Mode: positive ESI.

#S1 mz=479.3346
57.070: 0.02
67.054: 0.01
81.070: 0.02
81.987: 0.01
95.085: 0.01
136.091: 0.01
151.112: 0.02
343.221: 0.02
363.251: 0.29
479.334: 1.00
Ion formula probably C26H48NaO6+. (p = 0.54). Retention time: 461 s.
Peak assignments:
57.070: C4H9+
67.054: C5H7+
81.070: C6H9+
95.085: C7H11+
151.112: C10H15O+
363.251: C20H36NaO4+
479.334: precursor

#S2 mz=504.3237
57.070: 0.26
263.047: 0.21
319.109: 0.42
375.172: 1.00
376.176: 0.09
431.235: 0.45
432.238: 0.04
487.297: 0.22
Tentatively CC(C)(C)c1cc2c(c(C(C)(C)C)c1)OP(=O)(O)Oc1c(cc(C(C)(C)C)cc1C(C)(C)C)C2 (C29H43O4P, [M+NH4]+). (p = 0.62). Retention time: 463 s.
Possible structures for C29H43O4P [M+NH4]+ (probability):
CC(C)(C)c1cc2c(c(C(C)(C)C)c1)OP(=O)(O)Oc1c(cc(C(C)(C)C)cc1C(C)(C)C)C2, p=62%
none of these, p=38%
Peak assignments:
57.070: C4H9+
263.047: C13H12O4P+
319.109: C17H20O4P+
375.172: C21H28O4P+
431.235: C25H36O4P+ (loss of C4H11N)
487.297: C29H44O4P+ (loss of NH3)

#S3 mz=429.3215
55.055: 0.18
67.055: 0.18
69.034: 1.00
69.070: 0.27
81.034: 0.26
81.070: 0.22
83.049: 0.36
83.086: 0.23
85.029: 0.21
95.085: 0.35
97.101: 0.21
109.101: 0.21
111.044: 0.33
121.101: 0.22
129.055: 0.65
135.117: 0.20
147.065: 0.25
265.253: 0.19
Tentatively Sorbitan monooleate, CCCCCCCCC=CCCCCCCCC(=O)OCC(O)C1OCC(O)C1O or a related isomer (C24H44O6, [M+H]+). Likely class: Fatty Acyls. (p = 0.52). Retention time: 465 s.
Possible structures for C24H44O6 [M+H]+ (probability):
Sorbitan monooleate, CCCCCCCCC=CCCCCCCCC(=O)OCC(O)C1OCC(O)C1O, p=50%
CCCCCCCCC=CCCCCCCCC(=O)OC(CO)C1OCC(O)C1O, p=5%
none of these, p=45%
Peak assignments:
55.055: C4H7+
67.055: C5H7+
69.034: C4H5O+
69.070: C5H9+
81.034: C5H5O+
81.070: C6H9+
83.049: C5H7O+
83.086: C6H11+
85.029: C4H5O2+
95.085: C7H11+
97.101: C7H13+
109.101: C8H13+
111.044: C6H7O2+
121.101: C9H13+
129.055: C6H9O3+
135.117: C10H15+
147.065: C6H11O4+
265.253: C18H33O+

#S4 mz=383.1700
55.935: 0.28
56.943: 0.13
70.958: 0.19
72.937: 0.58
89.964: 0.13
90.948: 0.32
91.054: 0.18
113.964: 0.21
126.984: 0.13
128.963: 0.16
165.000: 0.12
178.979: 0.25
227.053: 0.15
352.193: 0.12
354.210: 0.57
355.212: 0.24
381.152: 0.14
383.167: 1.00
Reads as iron adduct ion (FeC13H33N3O6+). This scan alone may not settle the call. (p = 0.81). Retention time: 467 s.

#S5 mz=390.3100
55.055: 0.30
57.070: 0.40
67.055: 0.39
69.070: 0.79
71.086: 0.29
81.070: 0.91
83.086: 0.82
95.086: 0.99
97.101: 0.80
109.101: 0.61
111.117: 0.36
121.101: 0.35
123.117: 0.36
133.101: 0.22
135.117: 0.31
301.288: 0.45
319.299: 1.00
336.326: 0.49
Fragments with one fitting formula: 135.117 C10H15+, 133.101 C10H13+, 123.117 C9H15+, 121.101 C9H13+, 111.117 C8H15+, 109.101 C8H13+, 97.101 C7H13+, 95.086 C7H11+, 83.086 C6H11+, 81.070 C6H9+, 71.086 C5H11+, 69.070 C5H9+, 67.055 C5H7+, 57.070 C4H9+, 55.055 C4H7+. Retention time: 462 s.

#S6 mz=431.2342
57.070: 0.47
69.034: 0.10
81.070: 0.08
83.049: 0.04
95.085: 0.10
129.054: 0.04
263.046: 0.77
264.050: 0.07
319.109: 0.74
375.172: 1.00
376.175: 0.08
C25H36O4P+; most likely C25H35O4P as [M+H]+. No structure assigned. (p = 0.71). Retention time: 464 s.
Peak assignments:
57.070: C4H9+
69.034: C4H5O+
81.070: C6H9+
83.049: C5H7O+
95.085: C7H11+
263.046: C13H12O4P+
319.109: C17H20O4P+
375.172: C21H28O4P+ (loss of C4H8)

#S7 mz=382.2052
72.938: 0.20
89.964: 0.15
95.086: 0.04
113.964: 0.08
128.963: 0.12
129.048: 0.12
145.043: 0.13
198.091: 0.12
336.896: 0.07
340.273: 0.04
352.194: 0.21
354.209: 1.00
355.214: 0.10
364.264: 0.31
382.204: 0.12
Losses from the precursor: CO to 354.209, CH2O to 352.194. Retention time: 469 s.

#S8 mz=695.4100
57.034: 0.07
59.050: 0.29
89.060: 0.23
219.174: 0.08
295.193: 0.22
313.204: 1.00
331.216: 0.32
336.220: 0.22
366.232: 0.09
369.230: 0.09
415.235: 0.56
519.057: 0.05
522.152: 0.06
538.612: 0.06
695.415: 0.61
Ion formula probably C39H60NaO9+. This ion alone may not settle the call. Much of the strong signal is not assigned to this ion. Retention time: 467 s.

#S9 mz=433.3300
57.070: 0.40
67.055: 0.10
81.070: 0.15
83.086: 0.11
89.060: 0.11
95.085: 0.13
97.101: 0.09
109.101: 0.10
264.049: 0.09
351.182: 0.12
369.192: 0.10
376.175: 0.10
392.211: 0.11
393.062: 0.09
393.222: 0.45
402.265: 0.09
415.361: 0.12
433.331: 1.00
Ion formula probably C25H46NaO4+. This ion alone may not settle the call. Retention time: 461 s.

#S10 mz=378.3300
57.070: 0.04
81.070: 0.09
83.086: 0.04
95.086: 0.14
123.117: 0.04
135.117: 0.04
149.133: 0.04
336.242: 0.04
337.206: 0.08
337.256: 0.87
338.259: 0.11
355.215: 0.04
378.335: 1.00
Fragments with one fitting formula: 95.086 C7H11+, 81.070 C6H9+. Retention time: 459 s.

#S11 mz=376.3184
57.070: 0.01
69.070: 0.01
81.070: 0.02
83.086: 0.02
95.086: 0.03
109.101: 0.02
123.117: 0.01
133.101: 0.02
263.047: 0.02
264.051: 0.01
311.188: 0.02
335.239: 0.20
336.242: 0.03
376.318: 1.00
Ion formula C22H43NNaO2+; adduct and structure open. This ion alone may not settle the call. Retention time: 463 s.

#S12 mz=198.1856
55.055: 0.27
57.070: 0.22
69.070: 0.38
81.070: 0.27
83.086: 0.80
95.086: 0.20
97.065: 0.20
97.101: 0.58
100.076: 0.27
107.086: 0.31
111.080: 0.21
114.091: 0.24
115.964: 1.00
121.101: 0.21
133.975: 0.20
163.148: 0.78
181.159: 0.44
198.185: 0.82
Ion formula C12H24NO+; adduct and structure open. Likely class: Fatty Acyls. (p = 1.00). Retention time: 468 s.
Possible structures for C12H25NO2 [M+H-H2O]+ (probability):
3-hydroxydodecanamide, CCCCCCCCCC(O)CC(N)=O, p=7%
CCCCCCC(O)CCCCC(N)=O (in silico), p=3%
none of these, p=90%
Peak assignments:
55.055: C4H7+
57.070: C4H9+
69.070: C5H9+
81.070: C6H9+
83.086: C6H11+
95.086: C7H11+
97.065: C6H9O+
97.101: C7H13+
100.076: C5H10NO+ (loss of C7H14)
107.086: C8H11+ (loss of C4H13NO)
111.080: C7H11O+ (loss of C5H13N)
114.091: C6H12NO+ (loss of C6H12)
121.101: C9H13+ (loss of C3H11NO)
163.148: C12H19+ (loss of H2O + NH3)
181.159: C12H21O+ (loss of NH3)
198.185: precursor

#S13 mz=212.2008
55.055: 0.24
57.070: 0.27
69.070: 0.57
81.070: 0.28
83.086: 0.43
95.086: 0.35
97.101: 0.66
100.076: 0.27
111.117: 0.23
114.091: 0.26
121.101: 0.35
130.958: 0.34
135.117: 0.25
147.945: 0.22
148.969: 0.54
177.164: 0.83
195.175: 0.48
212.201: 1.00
Ion formula C13H26NO+; adduct and structure open. This scan alone may not settle the call. (p = 0.98). Retention time: 469 s.
Peak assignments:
55.055: C4H7+
57.070: C4H9+
69.070: C5H9+
81.070: C6H9+
83.086: C6H11+
95.086: C7H11+
97.101: C7H13+
100.076: C5H10NO+
111.117: C8H15+
114.091: C6H12NO+ (loss of C7H14)
135.117: C10H15+ (loss of C3H11NO)
177.164: C13H21+ (loss of H2O + NH3)
195.175: C13H23O+ (loss of NH3)
212.201: precursor

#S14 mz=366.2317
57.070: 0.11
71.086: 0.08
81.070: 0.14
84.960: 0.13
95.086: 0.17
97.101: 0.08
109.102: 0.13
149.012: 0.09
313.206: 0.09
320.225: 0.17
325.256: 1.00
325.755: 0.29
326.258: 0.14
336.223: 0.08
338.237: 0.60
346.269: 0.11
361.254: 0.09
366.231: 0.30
Losses from the precursor: CO to 338.237. Fragments with one fitting formula: 109.102 C8H13+, 97.101 C7H13+, 95.086 C7H11+, 81.070 C6H9+, 71.086 C5H11+, 57.070 C4H9+. Retention time: 469 s.

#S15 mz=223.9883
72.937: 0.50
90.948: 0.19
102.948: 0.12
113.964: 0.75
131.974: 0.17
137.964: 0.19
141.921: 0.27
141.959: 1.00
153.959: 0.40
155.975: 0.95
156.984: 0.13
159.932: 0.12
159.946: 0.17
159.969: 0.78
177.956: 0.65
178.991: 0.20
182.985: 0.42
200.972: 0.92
Reads as inorganic or metal-containing ion. (p = 0.80). Retention time: 459 s.

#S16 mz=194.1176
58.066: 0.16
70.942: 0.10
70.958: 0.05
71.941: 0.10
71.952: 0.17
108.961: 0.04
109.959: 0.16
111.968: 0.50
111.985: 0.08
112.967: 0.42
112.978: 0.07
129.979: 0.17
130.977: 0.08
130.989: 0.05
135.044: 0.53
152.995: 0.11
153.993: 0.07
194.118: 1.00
Ion formula C11H16NO2+; adduct and structure open. This scan alone may not settle the call. Retention time: 471 s.

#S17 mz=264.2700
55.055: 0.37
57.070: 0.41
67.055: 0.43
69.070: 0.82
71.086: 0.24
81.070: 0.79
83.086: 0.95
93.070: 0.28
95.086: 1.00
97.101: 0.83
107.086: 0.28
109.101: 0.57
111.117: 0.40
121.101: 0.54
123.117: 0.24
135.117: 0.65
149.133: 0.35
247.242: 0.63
Probably FA 18:1 amide, C18H35NO, as [M+H-H2O]+. (p = 0.79). Retention time: 471 s.
Peak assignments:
55.055: C4H7+
57.070: C4H9+
67.055: C5H7+
69.070: C5H9+
71.086: C5H11+
81.070: C6H9+
83.086: C6H11+
93.070: C7H9+
95.086: C7H11+
97.101: C7H13+
107.086: C8H11+
109.101: C8H13+
111.117: C8H15+
121.101: C9H13+
123.117: C9H15+
135.117: C10H15+
149.133: C11H17+
247.242: C18H31+ (loss of NH3)

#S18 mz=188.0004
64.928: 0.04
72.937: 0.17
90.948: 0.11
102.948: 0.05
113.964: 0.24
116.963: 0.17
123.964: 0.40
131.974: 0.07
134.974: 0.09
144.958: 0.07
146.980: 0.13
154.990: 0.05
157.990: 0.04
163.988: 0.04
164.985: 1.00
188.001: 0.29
Reads as inorganic or metal-containing ion. (p = 0.80). Retention time: 467 s.

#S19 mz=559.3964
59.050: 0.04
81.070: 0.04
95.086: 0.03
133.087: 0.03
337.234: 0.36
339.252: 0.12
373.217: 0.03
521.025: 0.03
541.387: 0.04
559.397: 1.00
Losses from the precursor: H2O to 541.387. Fragments with one fitting formula: 95.086 C7H11+, 81.070 C6H9+, 59.050 C3H7O+. Candidate ion formulas, none certain: C29H55N2O8+ (score 0.38, explains 77%). Retention time: 465 s.

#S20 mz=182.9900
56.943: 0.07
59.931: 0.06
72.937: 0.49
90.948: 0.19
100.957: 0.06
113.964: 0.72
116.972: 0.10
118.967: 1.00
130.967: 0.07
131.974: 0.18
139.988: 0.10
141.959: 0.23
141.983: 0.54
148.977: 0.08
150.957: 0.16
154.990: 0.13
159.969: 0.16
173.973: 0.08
Reads as inorganic or metal-containing ion. (p = 0.80). Retention time: 462 s.

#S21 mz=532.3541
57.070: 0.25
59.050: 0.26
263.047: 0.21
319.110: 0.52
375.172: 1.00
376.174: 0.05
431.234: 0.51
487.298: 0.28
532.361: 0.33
Losses from the precursor: C2H7N to 487.298. Candidate ion formulas, none certain: C31H51NO4P+ (score 0.73, explains 80%). If right, neutral C31H50NO4P, [M+H]+. Under C31H51NO4P+: fragments: 487.298 C29H44O4P+, 431.234 C25H36O4P+, 375.172 C21H28O4P+, 319.110 C17H20O4P+, 263.047 C13H12O4P+, 59.050 C3H7O+, 57.070 C4H9+. Retention time: 461 s.

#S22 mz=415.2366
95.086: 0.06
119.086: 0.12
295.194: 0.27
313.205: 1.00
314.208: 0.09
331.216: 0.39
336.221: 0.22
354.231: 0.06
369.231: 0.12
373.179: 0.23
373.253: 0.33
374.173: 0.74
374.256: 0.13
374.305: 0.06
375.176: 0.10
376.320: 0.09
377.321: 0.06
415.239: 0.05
Losses from the precursor: CH2O2 to 369.231. Fragments with one fitting formula: 119.086 C9H11+, 95.086 C7H11+. Retention time: 466 s.

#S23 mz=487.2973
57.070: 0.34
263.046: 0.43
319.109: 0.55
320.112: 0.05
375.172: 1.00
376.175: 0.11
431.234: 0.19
Tentatively CC(C)(C)c1cc2c(c(C(C)(C)C)c1)OP(=O)(O)Oc1c(cc(C(C)(C)C)cc1C(C)(C)C)C2 (C29H43O4P, [M+H]+). (p = 0.53). Retention time: 462 s.
Possible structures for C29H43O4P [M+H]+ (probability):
CC(C)(C)c1cc2c(c(C(C)(C)C)c1)OP(=O)(O)Oc1c(cc(C(C)(C)C)cc1C(C)(C)C)C2, p=53%
CC(C)(C)c1ccc2c(C(C)(C)C)c1Cc1c(C(C)(C)C)ccc(c1C(C)(C)C)OP(=O)(O)O2, p=4%
COP1(=O)Oc2c(cc(C(C)(C)C)cc2C(C)(C)C)-c2cc(C(C)(C)C)cc(C(C)(C)C)c2O1, p=4%
CC(C)(C)c1cc2c(c(C(C)(C)C)c1)Cc1c(cc(C(C)(C)C)cc1C(C)(C)C)OP(=O)(O)O2, p=4%
none of these, p=35%
Peak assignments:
57.070: C4H9+
263.046: C13H12O4P+
319.109: C17H20O4P+
375.172: C21H28O4P+
431.234: C25H36O4P+ (loss of C4H8)

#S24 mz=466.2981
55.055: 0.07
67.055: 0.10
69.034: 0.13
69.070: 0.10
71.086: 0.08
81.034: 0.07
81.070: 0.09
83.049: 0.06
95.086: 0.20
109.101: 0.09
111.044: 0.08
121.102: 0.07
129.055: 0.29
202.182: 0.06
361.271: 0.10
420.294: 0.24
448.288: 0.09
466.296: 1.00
Losses from the precursor: H2O to 448.288, CH2O2 to 420.294. Candidate ion formulas, none certain: C26H44NO4S+ (score 0.89, explains 79%). Under C26H44NO4S+: main product ions: 448.288 C26H42NO3S+, 420.294 C25H42NO2S+, 129.055 C6H9O3+, 121.102 C9H13+, 111.044 C6H7O2+, 109.101 C8H13+, 95.086 C7H11+, 83.049 C5H7O+, 81.070 C6H9+, 81.034 C5H5O+, 71.086 C5H11+, 69.070 C5H9+, 69.034 C4H5O+, 67.055 C5H7+, 55.055 C4H7+. Retention time: 461 s.

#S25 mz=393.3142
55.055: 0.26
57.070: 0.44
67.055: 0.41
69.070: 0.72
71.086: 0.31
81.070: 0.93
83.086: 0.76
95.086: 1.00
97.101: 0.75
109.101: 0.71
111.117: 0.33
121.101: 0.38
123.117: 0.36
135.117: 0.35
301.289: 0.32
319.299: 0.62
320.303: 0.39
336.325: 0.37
Fragments with one fitting formula: 135.117 C10H15+, 123.117 C9H15+, 121.101 C9H13+, 111.117 C8H15+, 109.101 C8H13+, 97.101 C7H13+, 95.086 C7H11+, 83.086 C6H11+, 81.070 C6H9+, 71.086 C5H11+, 69.070 C5H9+, 67.055 C5H7+, 57.070 C4H9+, 55.055 C4H7+. Retention time: 463 s.

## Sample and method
Sample origin: Mus musculus
Acquired on: Q Exactive
Method: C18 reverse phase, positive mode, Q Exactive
Treatment: sleep deprivation
Extract: methanol-water (4:1)
Strain: C57BL/6N
Material: serum
Dataset: ONR Primary - plasma
MassIVE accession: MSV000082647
